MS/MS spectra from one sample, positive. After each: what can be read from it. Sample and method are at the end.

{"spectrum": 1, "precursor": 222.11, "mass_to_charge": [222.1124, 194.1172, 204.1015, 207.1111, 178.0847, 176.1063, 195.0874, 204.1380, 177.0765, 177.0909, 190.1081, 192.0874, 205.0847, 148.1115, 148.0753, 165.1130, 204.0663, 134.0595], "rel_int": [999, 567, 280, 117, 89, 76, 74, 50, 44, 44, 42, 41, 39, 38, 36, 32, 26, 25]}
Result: By mass alone: 165.1130 C8H13N4+, 148.1115 C10H14N+. Formula: undetermined. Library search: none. Observed at 4.1 min.

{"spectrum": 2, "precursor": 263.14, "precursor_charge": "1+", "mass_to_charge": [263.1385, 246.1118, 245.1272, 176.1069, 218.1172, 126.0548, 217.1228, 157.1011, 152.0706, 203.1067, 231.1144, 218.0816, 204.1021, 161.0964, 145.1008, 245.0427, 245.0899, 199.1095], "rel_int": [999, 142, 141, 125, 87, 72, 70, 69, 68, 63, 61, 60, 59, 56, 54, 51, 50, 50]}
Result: By mass alone: 157.1011 C12H13+, 152.0706 C8H10NO2+, 126.0548 C6H8NO2+. Formula: undetermined. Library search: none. Observed at 4.1 min.

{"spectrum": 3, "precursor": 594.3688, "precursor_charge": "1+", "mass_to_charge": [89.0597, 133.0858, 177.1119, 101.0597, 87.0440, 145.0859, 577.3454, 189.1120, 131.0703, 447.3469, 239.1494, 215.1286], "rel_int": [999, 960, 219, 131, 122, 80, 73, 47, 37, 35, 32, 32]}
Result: By mass alone: 101.0597 C5H9O2+, 89.0597 C4H9O2+, 87.0440 C4H7O2+. Formula: undetermined. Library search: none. Observed at 4.2 min.

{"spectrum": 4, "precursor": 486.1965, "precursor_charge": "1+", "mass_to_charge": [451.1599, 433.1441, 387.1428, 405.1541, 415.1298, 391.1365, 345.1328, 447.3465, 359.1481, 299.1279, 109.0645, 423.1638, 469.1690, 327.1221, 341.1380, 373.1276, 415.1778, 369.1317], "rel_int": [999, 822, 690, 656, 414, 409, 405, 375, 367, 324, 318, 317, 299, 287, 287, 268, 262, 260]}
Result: By mass alone: 109.0645 C7H9O+. Formula: undetermined. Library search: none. Observed at 4.6 min.

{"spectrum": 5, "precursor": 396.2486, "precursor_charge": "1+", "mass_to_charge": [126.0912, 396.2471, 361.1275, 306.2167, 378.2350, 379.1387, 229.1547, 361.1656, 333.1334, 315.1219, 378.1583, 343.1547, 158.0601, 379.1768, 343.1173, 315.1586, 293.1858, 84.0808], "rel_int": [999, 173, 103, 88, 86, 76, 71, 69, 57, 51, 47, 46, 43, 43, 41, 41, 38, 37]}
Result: By mass alone: 126.0912 C7H12NO+. Formula: undetermined. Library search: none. Observed at 4.7 min.

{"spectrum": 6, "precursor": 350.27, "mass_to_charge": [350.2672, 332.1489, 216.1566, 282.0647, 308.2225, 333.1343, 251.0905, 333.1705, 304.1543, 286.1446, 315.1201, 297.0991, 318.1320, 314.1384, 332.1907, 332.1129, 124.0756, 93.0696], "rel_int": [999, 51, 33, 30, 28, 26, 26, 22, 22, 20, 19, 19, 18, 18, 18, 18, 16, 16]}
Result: By mass alone: 124.0756 C7H10NO+, 93.0696 C7H9+. Formula: undetermined. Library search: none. Observed at 4.9 min.

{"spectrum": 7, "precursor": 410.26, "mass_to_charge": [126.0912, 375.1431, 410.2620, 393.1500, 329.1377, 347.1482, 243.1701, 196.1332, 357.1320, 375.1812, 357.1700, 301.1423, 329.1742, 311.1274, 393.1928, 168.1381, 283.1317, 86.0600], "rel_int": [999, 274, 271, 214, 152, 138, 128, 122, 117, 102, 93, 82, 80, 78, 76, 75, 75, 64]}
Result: By mass alone: 168.1381 C10H18NO+, 126.0912 C7H12NO+, 86.0600 C4H8NO+. Formula: undetermined. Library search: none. Observed at 5.5 min.

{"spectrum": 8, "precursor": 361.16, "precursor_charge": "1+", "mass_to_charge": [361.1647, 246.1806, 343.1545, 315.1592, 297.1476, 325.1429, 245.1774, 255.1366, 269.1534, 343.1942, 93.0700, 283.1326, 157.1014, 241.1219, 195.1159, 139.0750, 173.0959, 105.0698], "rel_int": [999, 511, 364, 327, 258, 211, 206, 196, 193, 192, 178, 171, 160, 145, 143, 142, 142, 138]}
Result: By mass alone: 157.1014 C12H13+, 105.0698 C8H9+, 93.0700 C7H9+. Formula: undetermined. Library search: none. Observed at 5.9 min.

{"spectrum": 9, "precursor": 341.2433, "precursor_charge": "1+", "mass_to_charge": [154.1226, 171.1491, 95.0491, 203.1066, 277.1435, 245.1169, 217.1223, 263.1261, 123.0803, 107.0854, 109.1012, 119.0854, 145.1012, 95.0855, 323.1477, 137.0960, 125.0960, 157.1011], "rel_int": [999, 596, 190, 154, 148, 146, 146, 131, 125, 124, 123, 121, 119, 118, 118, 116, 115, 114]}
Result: By mass alone: 171.1491 C9H19N2O+, 154.1226 C9H16NO+, 137.0960 C9H13O+, 125.0960 C8H13O+, 123.0803 C8H11O+, 119.0854 C9H11+, 109.1012 C8H13+, 107.0854 C8H11+, 95.0855 C7H11+, 95.0491 C6H7O+. Formula: undetermined. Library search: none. Observed at 6.3 min.

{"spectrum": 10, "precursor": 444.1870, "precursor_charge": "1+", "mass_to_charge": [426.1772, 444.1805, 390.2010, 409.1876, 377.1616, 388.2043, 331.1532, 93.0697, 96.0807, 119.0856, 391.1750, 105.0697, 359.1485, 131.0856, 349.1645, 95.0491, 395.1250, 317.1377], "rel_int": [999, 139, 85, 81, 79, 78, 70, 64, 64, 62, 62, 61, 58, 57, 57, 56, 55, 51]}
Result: By mass alone: 131.0856 C10H11+, 119.0856 C9H11+, 105.0697 C8H9+, 96.0807 C6H10N+, 95.0491 C6H7O+, 93.0697 C7H9+. Formula: undetermined. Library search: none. Observed at 6.5 min.

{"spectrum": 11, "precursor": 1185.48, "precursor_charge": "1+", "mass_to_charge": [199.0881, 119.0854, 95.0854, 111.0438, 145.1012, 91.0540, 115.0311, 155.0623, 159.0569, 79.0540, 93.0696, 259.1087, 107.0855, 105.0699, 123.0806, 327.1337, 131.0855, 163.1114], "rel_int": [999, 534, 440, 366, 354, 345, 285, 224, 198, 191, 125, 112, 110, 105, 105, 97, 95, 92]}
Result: By mass alone: 163.1114 C11H15O+, 131.0855 C10H11+, 123.0806 C8H11O+, 119.0854 C9H11+, 111.0438 C6H7O2+, 107.0855 C8H11+, 105.0699 C8H9+, 95.0854 C7H11+, 93.0696 C7H9+, 91.0540 C7H7+, 79.0540 C6H7+. Formula: undetermined. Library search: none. Observed at 7.3 min.

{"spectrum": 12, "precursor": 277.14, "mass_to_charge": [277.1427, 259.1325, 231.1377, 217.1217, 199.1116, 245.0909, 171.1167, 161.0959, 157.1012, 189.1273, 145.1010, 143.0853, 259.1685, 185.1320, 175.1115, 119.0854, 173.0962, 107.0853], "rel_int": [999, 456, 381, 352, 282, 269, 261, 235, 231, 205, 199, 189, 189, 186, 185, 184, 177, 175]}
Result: By mass alone: 119.0854 C9H11+, 107.0853 C8H11+. Formula: undetermined. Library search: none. Observed at 7.4 min.

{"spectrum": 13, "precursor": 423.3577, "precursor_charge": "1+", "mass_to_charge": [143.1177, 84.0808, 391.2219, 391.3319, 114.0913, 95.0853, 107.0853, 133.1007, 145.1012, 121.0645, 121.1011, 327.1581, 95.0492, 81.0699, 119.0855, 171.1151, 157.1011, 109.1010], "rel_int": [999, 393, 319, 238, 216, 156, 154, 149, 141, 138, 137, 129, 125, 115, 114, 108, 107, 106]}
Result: By mass alone: 157.1011 C12H13+, 143.1177 C7H15N2O+, 121.1011 C9H13+, 121.0645 C8H9O+, 119.0855 C9H11+, 114.0913 C6H12NO+, 109.1010 C8H13+, 107.0853 C8H11+, 95.0853 C7H11+, 95.0492 C6H7O+, 84.0808 C5H10N+, 81.0699 C6H9+. Formula: undetermined. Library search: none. Observed at 7.5 min.

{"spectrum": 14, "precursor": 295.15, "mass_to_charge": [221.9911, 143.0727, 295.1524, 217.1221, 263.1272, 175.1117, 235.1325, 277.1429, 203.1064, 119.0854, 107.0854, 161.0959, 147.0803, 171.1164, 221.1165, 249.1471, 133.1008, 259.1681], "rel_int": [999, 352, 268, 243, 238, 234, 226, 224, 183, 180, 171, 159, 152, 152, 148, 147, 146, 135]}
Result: By mass alone: 171.1164 C13H15+, 119.0854 C9H11+, 107.0854 C8H11+. Formula: undetermined. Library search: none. Observed at 7.8 min.

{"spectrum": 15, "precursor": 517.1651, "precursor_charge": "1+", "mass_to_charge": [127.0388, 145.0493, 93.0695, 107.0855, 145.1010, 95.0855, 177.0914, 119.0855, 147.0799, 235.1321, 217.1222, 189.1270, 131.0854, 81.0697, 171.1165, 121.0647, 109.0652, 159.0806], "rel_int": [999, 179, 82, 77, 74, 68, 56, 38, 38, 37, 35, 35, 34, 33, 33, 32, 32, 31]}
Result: By mass alone: 145.0493 C6H9O4+, 127.0388 C6H7O3+, 107.0855 C8H11+, 95.0855 C7H11+, 93.0695 C7H9+. Formula: undetermined. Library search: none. Observed at 8.4 min.
